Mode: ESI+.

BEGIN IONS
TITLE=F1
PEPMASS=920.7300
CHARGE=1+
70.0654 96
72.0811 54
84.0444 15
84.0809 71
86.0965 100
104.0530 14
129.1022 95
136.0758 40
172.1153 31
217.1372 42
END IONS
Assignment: Fragments with one fitting formula: 136.0758 C8H10NO+, 129.1022 C6H13N2O+, 86.0965 C5H12N+, 84.0809 C5H10N+, 84.0444 C4H6NO+, 72.0811 C4H10N+, 70.0654 C4H8N+. Possible markers: 136.0758 (tyrosine immonium), 86.0965 (leucine or isoleucine immonium), 84.0809 (lysine or pipecolate immonium). Eluted at 242 s.

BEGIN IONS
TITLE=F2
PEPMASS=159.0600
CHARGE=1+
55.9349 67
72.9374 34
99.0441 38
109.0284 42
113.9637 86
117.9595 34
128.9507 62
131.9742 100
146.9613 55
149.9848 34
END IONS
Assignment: No confident match or formula. Eluted at 294 s.

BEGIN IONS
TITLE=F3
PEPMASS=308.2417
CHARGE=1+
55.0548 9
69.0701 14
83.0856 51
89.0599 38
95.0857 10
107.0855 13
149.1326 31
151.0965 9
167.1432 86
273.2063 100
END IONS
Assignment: Fragments with one fitting formula: 151.0965 C6H15O4+, 149.1326 C11H17+, 107.0855 C8H11+, 95.0857 C7H11+, 89.0599 C4H9O2+, 83.0856 C6H11+, 69.0701 C5H9+, 55.0548 C4H7+. Possible markers: 89.0599 (polyethylene glycol unit). Ranked ion formulas (unconfirmed): C15H34NO5+ (84% of fragment height). Eluted at 260 s.

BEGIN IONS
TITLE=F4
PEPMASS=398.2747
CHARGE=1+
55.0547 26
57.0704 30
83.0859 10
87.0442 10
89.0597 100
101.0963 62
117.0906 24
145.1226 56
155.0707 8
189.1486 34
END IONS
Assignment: Ion formula probably C18H40NO8+. Eluted at 244 s.
Peak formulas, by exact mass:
- 189.1486 = C10H21O3+
- 155.0707 = C8H11O3+
- 145.1226 = C8H17O2+
- 117.0906 = C6H13O2+
- 101.0963 = C6H13O+
- 89.0597 = C4H9O2+
- 87.0442 = C4H7O2+
- 83.0859 = C6H11+
- 57.0704 = C4H9+
- 55.0547 = C4H7+

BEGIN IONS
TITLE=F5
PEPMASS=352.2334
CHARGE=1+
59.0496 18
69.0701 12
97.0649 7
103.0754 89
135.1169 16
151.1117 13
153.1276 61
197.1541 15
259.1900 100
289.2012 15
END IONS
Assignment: Likely formula C16H30O7 ([M+NH4]+, ion C16H34NO7+). Eluted at 249 s.
Peak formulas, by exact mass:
- 289.2012 = C15H29O5+ (loss of CH5NO2)
- 259.1900 = C14H27O4+ (loss of C2H7NO3)
- 153.1276 = C10H17O+ (loss of C6H17NO6)
- 151.1117 = C10H15O+
- 135.1169 = C10H15+
- 103.0754 = C5H11O2+
- 97.0649 = C6H9O+
- 69.0701 = C5H9+
- 59.0496 = C3H7O+

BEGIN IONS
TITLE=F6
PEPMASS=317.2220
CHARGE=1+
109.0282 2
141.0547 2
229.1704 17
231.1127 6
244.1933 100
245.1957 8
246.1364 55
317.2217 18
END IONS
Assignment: Likely formula C19H28N2O2 ([M+H]+, ion C19H29N2O2+). Eluted at 271 s.
Peak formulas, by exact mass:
- 317.2217 = C19H29N2O2+ precursor
- 246.1364 = C14H18N2O2+•
- 244.1933 = C16H24N2+•
- 231.1127 = C13H15N2O2+ (loss of C6H14)
- 229.1704 = C15H21N2+ (loss of C4H8O2)

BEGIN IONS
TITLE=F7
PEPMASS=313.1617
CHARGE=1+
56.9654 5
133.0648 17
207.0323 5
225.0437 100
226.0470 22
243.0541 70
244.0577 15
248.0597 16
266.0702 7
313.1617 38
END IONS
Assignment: Composition C14H26NaO6+; not identified further. This ion alone may not settle the call. Much of the strong signal is not assigned to this ion. Eluted at 247 s.

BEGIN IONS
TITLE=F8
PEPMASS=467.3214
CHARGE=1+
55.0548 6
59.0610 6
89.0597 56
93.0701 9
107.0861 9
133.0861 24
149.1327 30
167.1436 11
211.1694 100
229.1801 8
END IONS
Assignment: Ranked ion formulas (unconfirmed): C23H47O9+ (95% of fragment height). If right, neutral C23H46O9, [M+H]+. Assuming C23H47O9+: peaks explained: 229.1801 C13H25O3+, 211.1694 C13H23O2+, 167.1436 C11H19O+, 149.1327 C11H17+, 133.0861 C6H13O3+, 107.0861 C8H11+, 93.0701 C7H9+, 89.0597 C4H9O2+, 55.0548 C4H7+. Eluted at 283 s.

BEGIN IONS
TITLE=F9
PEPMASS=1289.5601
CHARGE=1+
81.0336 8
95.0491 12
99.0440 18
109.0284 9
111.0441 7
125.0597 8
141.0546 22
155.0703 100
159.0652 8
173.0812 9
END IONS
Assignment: Fragments with one fitting formula: 155.0703 C8H11O3+, 141.0546 C7H9O3+, 125.0597 C7H9O2+, 111.0441 C6H7O2+, 109.0284 C6H5O2+, 99.0440 C5H7O2+, 95.0491 C6H7O+, 81.0336 C5H5O+. Eluted at 305 s.

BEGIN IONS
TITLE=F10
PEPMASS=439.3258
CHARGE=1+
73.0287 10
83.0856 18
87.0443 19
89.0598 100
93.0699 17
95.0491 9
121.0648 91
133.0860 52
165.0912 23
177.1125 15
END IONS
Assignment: Likely formula C22H46O8 ([M+H]+, ion C22H47O8+). Class: Organooxygen compounds. This scan alone may not settle the call. Eluted at 265 s.
Structure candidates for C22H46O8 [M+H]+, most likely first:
- OCCCCCCCCCCOCCOCCOCCOCCOCCOCCO (in silico), p=8%
- CCCCCCCCC(O)COCCOCCOCCOCCOCCOCCO, p=7%
- not listed, p=85%
Peak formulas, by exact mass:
- 177.1125 = C8H17O4+
- 165.0912 = C10H13O2+
- 133.0860 = C6H13O3+
- 121.0648 = C8H9O+
- 95.0491 = C6H7O+
- 93.0699 = C7H9+
- 89.0598 = C4H9O2+
- 87.0443 = C4H7O2+
- 83.0856 = C6H11+
- 73.0287 = C3H5O2+

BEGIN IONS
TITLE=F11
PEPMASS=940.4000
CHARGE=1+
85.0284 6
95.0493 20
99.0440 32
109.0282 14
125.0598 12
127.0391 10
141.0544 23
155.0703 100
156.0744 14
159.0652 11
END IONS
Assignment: Fragments with one fitting formula: 155.0703 C8H11O3+, 141.0544 C7H9O3+, 127.0391 C6H7O3+, 125.0598 C7H9O2+, 109.0282 C6H5O2+, 99.0440 C5H7O2+, 95.0493 C6H7O+, 85.0284 C4H5O2+. Eluted at 297 s.

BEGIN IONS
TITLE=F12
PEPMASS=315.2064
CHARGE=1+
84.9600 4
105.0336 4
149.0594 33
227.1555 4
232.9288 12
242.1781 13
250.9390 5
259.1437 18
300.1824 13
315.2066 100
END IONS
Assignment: Ion formula probably C19H27N2O2+. Eluted at 253 s.
Peak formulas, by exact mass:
- 315.2066 = C19H27N2O2+ precursor
- 300.1824 = C18H24N2O2+•
- 259.1437 = C15H19N2O2+ (loss of C4H8)
- 242.1781 = C16H22N2+•
- 149.0594 = C9H9O2+ (loss of C10H18N2)
- 105.0336 = C7H5O+

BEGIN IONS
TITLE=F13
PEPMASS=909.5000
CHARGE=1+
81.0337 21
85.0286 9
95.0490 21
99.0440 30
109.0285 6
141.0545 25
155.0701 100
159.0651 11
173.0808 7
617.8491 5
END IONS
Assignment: [M+Na]+ of C42H78O19; best candidate, uncertain: OCCOCCOCCOCCOCCOCCOCCOCCOCCOCCOCCOCCOCCOCCOCCOCCOCCOCCOc1ccccc1. This ion alone may not settle the call. Eluted at 270 s.
Peak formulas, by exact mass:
- 173.0808 = C8H13O4+
- 159.0651 = C7H11O4+
- 155.0701 = C8H11O3+
- 141.0545 = C7H9O3+
- 109.0285 = C6H5O2+
- 99.0440 = C5H7O2+
- 95.0490 = C6H7O+
- 85.0286 = C4H5O2+
- 81.0337 = C5H5O+

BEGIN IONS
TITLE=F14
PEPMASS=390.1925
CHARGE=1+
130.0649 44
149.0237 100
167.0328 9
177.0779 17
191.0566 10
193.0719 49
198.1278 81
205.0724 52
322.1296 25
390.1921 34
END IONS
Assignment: Composition C22H24N5O2+; not identified further. Eluted at 282 s.
Peak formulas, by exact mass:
- 390.1921 = C22H24N5O2+ precursor
- 322.1296 = C17H16N5O2+ (loss of C5H8)
- 205.0724 = C9H9N4O2+ (loss of C13H15N)
- 198.1278 = C14H16N+ (loss of C8H8N4O2)
- 193.0719 = C8H9N4O2+ (loss of C14H15N)
- 191.0566 = C8H7N4O2+ (loss of C14H17N)
- 177.0779 = C8H9N4O+
- 130.0649 = C9H8N+

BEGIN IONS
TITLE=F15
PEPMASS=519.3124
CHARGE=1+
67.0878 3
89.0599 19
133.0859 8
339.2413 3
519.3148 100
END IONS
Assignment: Likely formula C24H48O10 ([M+Na]+, ion C24H48NaO10+). This ion alone may not settle the call. Eluted at 263 s.
Peak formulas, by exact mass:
- 519.3148 = C24H48NaO10+ precursor
- 133.0859 = C6H13O3+
- 89.0599 = C4H9O2+

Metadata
Organism: Homo sapiens
Acquired on: Q Exactive
Preparation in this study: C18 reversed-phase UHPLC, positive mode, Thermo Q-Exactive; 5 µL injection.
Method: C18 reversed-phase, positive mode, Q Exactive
Time: 16:00
Title: SEED - - part 1 Jan 2018
